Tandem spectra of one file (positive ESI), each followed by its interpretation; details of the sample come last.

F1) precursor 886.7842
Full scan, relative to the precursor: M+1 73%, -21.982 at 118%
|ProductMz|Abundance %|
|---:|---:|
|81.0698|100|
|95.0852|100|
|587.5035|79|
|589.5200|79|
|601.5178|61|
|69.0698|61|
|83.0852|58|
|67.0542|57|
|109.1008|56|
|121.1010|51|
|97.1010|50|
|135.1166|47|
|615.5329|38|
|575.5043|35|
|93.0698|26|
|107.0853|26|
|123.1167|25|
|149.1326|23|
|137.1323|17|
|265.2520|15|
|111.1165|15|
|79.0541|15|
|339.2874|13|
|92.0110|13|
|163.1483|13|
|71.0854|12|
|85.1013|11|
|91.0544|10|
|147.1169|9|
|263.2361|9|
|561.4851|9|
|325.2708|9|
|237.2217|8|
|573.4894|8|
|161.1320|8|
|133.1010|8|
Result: Ion formula probably C56H104NO6+. Retention 25.2 min. Collision energy 30.
Fragment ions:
- m/z 67.0542 C5H7+
- m/z 69.0698 C5H9+
- m/z 71.0854 C5H11+
- m/z 79.0541 C6H7+
- m/z 81.0698 C6H9+
- m/z 83.0852 C6H11+
- m/z 85.1013 C6H13+
- m/z 91.0544 C7H7+
- m/z 93.0698 C7H9+
- m/z 95.0852 C7H11+
- m/z 97.1010 C7H13+
- m/z 107.0853 C8H11+
- m/z 109.1008 C8H13+
- m/z 111.1165 C8H15+
- m/z 121.1010 C9H13+
- m/z 123.1167 C9H15+
- m/z 133.1010 C10H13+
- m/z 135.1166 C10H15+
- m/z 137.1323 C10H17+
- m/z 147.1169 C11H15+
- m/z 149.1326 C11H17+
- m/z 161.1320 C12H17+
- m/z 163.1483 C12H19+
- m/z 237.2217 C16H29O+
- m/z 263.2361 C18H31O+
- m/z 265.2520 C18H33O+
- m/z 339.2874 C21H39O3+
- m/z 561.4851 C36H65O4+
- m/z 587.5035 C38H67O4+
- m/z 601.5178 C39H69O4+
- m/z 615.5329 C40H71O4+

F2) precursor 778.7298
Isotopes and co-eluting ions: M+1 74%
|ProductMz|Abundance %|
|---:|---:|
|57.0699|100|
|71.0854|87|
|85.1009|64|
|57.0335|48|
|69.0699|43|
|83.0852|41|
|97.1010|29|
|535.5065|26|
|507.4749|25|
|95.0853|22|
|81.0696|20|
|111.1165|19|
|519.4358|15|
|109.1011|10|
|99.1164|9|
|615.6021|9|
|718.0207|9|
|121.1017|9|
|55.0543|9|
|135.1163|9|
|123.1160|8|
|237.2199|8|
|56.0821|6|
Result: Ion formula probably C49H96NO5+. Retention 25.2 min. Collision energy 30.
Fragment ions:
- m/z 55.0543 C4H7+
- m/z 57.0335 C3H5O+
- m/z 57.0699 C4H9+
- m/z 69.0699 C5H9+
- m/z 71.0854 C5H11+
- m/z 81.0696 C6H9+
- m/z 83.0852 C6H11+
- m/z 85.1009 C6H13+
- m/z 95.0853 C7H11+
- m/z 97.1010 C7H13+
- m/z 99.1164 C7H15+
- m/z 109.1011 C8H13+
- m/z 111.1165 C8H15+
- m/z 121.1017 C9H13+
- m/z 123.1160 C9H15+
- m/z 135.1163 C10H15+
- m/z 237.2199 C16H29O+
- m/z 507.4749 C33H63O3+
- m/z 535.5065 C35H67O3+

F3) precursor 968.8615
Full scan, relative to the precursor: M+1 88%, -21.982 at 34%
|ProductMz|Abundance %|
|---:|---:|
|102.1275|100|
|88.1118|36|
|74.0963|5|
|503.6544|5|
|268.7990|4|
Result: Small ions: 102.1275 C6H16N+, 88.1118 C5H14N+, 74.0963 C4H12N+. Retention 25.0 min. Collision energy 30.

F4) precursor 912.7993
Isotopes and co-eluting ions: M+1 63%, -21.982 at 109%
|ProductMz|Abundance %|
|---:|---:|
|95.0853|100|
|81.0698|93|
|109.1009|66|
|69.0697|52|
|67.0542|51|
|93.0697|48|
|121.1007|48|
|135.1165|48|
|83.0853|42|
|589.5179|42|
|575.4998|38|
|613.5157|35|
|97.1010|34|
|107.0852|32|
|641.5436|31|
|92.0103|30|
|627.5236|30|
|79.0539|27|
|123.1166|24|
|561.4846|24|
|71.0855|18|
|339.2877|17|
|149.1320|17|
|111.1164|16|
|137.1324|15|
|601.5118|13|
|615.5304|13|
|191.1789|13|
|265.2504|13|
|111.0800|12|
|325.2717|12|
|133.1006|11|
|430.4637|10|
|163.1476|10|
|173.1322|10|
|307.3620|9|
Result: C58H106NO6+; most likely C58H102O6 as [M+NH4]+. No structure assigned. Class: Glycerolipids. Retention 25.3 min. Collision energy 30.
Fragment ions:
- m/z 67.0542 C5H7+
- m/z 69.0697 C5H9+
- m/z 71.0855 C5H11+
- m/z 79.0539 C6H7+
- m/z 81.0698 C6H9+
- m/z 83.0853 C6H11+
- m/z 93.0697 C7H9+
- m/z 95.0853 C7H11+
- m/z 97.1010 C7H13+
- m/z 107.0852 C8H11+
- m/z 109.1009 C8H13+
- m/z 111.0800 C7H11O+
- m/z 111.1164 C8H15+
- m/z 121.1007 C9H13+
- m/z 123.1166 C9H15+
- m/z 133.1006 C10H13+
- m/z 135.1165 C10H15+
- m/z 137.1324 C10H17+
- m/z 149.1320 C11H17+
- m/z 163.1476 C12H19+
- m/z 173.1322 C13H17+
- m/z 191.1789 C14H23+
- m/z 339.2877 C21H39O3+
- m/z 561.4846 C36H65O4+
- m/z 589.5179 C38H69O4+
- m/z 613.5157 C40H69O4+

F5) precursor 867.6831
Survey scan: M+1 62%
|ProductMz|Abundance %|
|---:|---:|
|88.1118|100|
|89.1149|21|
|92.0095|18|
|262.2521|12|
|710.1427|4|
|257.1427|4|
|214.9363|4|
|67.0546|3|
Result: Ion formula C53H96KO6+; adduct and structure open. Another ion of the same compound would help confirm this. Much of the strong signal is not assigned to this ion. Retention 24.9 min. Collision energy 30.

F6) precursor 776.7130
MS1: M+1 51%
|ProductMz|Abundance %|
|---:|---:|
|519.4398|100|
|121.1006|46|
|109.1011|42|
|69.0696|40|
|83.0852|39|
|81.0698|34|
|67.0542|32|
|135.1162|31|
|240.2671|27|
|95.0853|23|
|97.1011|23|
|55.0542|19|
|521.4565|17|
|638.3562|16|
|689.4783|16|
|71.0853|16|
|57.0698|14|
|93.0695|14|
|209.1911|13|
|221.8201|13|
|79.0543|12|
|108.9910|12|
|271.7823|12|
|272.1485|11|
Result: Ion formula probably C49H94NO5+. Retention 25.0 min. Collision energy 30.
Fragment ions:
- m/z 55.0542 C4H7+
- m/z 57.0698 C4H9+
- m/z 67.0542 C5H7+
- m/z 69.0696 C5H9+
- m/z 71.0853 C5H11+
- m/z 79.0543 C6H7+
- m/z 81.0698 C6H9+
- m/z 83.0852 C6H11+
- m/z 93.0695 C7H9+
- m/z 95.0853 C7H11+
- m/z 97.1011 C7H13+
- m/z 109.1011 C8H13+
- m/z 121.1006 C9H13+
- m/z 135.1162 C10H15+
- m/z 240.2671 C16H34N+
- m/z 272.1485 C13H22NO5+
- m/z 519.4398 C33H59O4+
- m/z 521.4565 C33H61O4+

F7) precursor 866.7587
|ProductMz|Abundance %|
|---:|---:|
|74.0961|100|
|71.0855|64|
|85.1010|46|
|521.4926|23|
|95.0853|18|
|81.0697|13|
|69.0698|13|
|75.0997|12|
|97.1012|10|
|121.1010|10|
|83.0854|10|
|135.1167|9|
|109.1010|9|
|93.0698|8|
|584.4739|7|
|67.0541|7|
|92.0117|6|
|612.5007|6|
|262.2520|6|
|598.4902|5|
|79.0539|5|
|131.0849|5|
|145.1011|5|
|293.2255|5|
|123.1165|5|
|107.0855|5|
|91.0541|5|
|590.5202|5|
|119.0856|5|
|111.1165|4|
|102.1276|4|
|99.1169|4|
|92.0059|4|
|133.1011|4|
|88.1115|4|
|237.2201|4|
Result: Ion formula probably C56H100NO5+. Another ion of the same compound would help confirm this. The spectrum may be mixed. Retention 25.1 min. Collision energy 30.
Fragment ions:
- m/z 67.0541 C5H7+
- m/z 69.0698 C5H9+
- m/z 71.0855 C5H11+
- m/z 74.0961 C4H12N+
- m/z 79.0539 C6H7+
- m/z 81.0697 C6H9+
- m/z 83.0854 C6H11+
- m/z 85.1010 C6H13+
- m/z 91.0541 C7H7+
- m/z 93.0698 C7H9+
- m/z 95.0853 C7H11+
- m/z 97.1012 C7H13+
- m/z 99.1169 C7H15+
- m/z 102.1276 C6H16N+
- m/z 107.0855 C8H11+
- m/z 109.1010 C8H13+
- m/z 111.1165 C8H15+
- m/z 119.0856 C9H11+
- m/z 121.1010 C9H13+
- m/z 123.1165 C9H15+
- m/z 131.0849 C10H11+
- m/z 133.1011 C10H13+
- m/z 135.1167 C10H15+
- m/z 145.1011 C11H13+
- m/z 262.2520 C18H32N+
- m/z 293.2255 C22H29+
- m/z 521.4926 C34H65O3+

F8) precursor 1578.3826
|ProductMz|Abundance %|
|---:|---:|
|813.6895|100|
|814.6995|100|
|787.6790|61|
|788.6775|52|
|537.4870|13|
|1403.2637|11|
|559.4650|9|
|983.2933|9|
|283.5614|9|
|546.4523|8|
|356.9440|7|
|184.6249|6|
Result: Ion formula probably C100H185O12+. Another ion of the same compound would help confirm this. Much of the strong signal is not assigned to this ion. Retention 25.2 min. Collision energy 30.

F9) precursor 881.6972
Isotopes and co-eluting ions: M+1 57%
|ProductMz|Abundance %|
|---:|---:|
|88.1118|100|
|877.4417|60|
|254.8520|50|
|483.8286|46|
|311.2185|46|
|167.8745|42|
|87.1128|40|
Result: Ion formula C54H98KO6+; adduct and structure open. Another ion of the same compound would help confirm this. Much of the strong signal is not assigned to this ion. Retention 25.1 min. Collision energy 30.

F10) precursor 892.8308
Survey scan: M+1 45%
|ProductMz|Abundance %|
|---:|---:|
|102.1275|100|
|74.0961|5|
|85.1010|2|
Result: Ion formula probably C56H110NO6+. Retention 25.2 min. Collision energy 30.

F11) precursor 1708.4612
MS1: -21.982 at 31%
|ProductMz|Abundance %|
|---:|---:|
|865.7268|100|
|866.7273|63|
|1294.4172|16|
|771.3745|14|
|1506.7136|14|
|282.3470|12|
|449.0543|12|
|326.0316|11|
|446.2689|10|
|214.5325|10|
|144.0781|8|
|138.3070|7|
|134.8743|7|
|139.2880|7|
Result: Ion formula C108H196NaO12+; adduct and structure open. Another ion of the same compound would help confirm this. Much of the strong signal is not assigned to this ion. Retention 25.1 min. Collision energy 30.

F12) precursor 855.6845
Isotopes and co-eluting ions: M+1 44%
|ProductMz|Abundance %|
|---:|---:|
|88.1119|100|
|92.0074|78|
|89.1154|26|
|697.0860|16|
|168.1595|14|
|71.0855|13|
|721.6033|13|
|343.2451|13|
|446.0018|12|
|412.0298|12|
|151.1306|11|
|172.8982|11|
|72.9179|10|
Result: Ion formula probably C52H96KO6+. Another ion of the same compound would help confirm this. Much of the strong signal is not assigned to this ion. Retention 25.2 min. Collision energy 30.

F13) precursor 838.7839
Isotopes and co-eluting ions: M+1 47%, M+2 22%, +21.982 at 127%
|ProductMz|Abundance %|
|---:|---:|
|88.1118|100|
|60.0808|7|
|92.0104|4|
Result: Ion formula probably C52H104NO6+. Retention 25.0 min. Collision energy 30.

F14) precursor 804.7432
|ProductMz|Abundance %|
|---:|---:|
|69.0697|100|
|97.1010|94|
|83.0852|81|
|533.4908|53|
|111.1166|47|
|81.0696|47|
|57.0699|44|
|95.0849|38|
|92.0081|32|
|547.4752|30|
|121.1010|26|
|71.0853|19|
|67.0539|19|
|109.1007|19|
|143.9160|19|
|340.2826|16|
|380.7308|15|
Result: Ion formula probably C51H98NO5+. Retention 25.1 min. Collision energy 30.
Fragment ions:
- m/z 57.0699 C4H9+
- m/z 67.0539 C5H7+
- m/z 69.0697 C5H9+
- m/z 71.0853 C5H11+
- m/z 81.0696 C6H9+
- m/z 83.0852 C6H11+
- m/z 95.0849 C7H11+
- m/z 97.1010 C7H13+
- m/z 109.1007 C8H13+
- m/z 111.1166 C8H15+
- m/z 121.1010 C9H13+
- m/z 340.2826 C20H38NO3+
- m/z 533.4908 C35H65O3+

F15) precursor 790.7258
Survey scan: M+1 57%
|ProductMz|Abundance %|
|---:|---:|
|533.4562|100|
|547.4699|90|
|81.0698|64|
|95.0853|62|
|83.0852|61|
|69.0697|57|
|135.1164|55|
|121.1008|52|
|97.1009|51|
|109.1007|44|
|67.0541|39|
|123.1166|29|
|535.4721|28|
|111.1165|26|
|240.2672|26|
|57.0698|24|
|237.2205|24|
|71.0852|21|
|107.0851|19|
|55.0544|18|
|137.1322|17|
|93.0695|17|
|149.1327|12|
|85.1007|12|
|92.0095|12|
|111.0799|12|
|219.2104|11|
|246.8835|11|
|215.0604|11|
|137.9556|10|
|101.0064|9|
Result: Small ions: 137.1322 C10H17+, 135.1164 C10H15+, 123.1166 C9H15+, 121.1008 C9H13+, 111.1165 C8H15+, 111.0799 C7H11O+, 109.1007 C8H13+, 107.0851 C8H11+, 97.1009 C7H13+, 95.0853 C7H11+, 93.0695 C7H9+, 85.1007 C6H13+, 83.0852 C6H11+, 81.0698 C6H9+, 71.0852 C5H11+, 69.0697 C5H9+, 67.0541 C5H7+, 57.0698 C4H9+, 55.0544 C4H7+. Retention 25.3 min. Collision energy 30.

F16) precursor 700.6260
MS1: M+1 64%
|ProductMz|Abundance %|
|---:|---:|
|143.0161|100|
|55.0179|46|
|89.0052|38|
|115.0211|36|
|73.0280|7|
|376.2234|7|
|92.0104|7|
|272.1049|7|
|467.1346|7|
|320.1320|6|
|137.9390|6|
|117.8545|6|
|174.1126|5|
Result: Candidate ion formulas, none certain: C42H86NO4S+ (score 0.10, explains 70%). Small ions: 174.1126 C8H16NO3+, 73.0280 C3H5O2+, 55.0179 C3H3O+. Retention 25.2 min. Collision energy 30.

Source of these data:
Organism: Mus musculus
MS platform: Thermo Q Exactive Orbitrap
Strain: 3T3-L1
Material: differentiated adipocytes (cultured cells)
Treatment: odd-chain fatty acid mix (FA 15:0, FA 17:0)
Dose: 100 uM
Time: 96 h
Genotype: wild type
Dataset: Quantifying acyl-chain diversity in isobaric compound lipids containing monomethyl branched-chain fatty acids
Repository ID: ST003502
